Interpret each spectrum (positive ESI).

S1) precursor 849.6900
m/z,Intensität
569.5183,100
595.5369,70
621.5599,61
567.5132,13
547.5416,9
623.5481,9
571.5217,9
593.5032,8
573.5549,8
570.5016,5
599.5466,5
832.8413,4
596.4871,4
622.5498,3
Ion formula C53H94NaO6+; adduct and structure open. This scan alone may not settle the call. Retention time: 4114 s.

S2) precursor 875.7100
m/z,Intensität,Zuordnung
595.5276,100,
621.5090,78,
597.4957,33,
619.5275,28,
593.5137,19,
596.5020,9,
858.8027,8,
573.5111,8,C34H69O6+
622.5040,7,
623.5571,7,C37H76NaO5+
599.5569,7,C44H71+
575.5588,5,
857.8844,3,
618.5367,3,
C55H96NaO6+; most likely C55H96O6 as [M+Na]+. No structure assigned. This scan alone may not settle the call. Estimated probability 0.86. Retention time: 4126 s.

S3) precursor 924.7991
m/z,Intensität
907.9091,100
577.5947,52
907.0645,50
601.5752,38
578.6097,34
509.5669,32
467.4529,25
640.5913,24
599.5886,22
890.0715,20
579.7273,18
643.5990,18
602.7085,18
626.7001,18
Ion formula C59H106NO6+; adduct and structure open. Retention time: 4128 s.

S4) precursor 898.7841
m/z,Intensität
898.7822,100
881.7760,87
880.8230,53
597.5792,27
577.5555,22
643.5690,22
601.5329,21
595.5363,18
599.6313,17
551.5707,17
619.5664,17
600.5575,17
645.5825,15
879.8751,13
Tentative composition C57H104NO6+. Retention time: 4118 s.

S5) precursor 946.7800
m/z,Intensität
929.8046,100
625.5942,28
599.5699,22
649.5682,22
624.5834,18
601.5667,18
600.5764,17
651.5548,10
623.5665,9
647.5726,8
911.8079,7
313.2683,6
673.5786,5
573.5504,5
Tentative composition C61H104NO6+. This scan alone may not settle the call. Some main peaks are unassigned, so the spectrum may be mixed. Retention time: 4126 s.

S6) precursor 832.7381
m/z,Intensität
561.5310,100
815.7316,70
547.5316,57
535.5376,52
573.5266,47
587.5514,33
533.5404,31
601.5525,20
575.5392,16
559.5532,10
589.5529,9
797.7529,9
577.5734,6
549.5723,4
Tentative composition C52H98NO6+. Retention time: 4129 s.

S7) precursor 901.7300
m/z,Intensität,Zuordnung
621.5763,100,C38H78NaO4+
619.5800,17,
623.5703,17,
883.9147,8,
622.5312,8,
599.5806,7,
884.8751,6,
644.5548,5,
572.6156,4,
646.5579,3,
601.5746,3,
645.5939,3,
602.6256,3,
647.6156,2,
Tentative composition C57H98NaO6+. Retention time: 4133 s.

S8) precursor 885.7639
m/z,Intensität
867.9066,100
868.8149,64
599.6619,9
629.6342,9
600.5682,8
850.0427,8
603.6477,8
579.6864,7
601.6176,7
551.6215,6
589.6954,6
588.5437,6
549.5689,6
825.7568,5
Tentative composition C55H101N2O6+. This ion alone may not settle the call. Some main peaks are unassigned, so the spectrum may be mixed. Retention time: 4114 s.

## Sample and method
Organism or sample type: Mus musculus
MS platform: LTQ Orbitrap Velos
Method: lipidomics LC-MS/MS positive mode, LTQ Orbitrap Velos
Material: lung
Time: 1 days
Dataset: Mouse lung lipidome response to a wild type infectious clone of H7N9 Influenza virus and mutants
Keywords: omics, lipidomics, H7N9
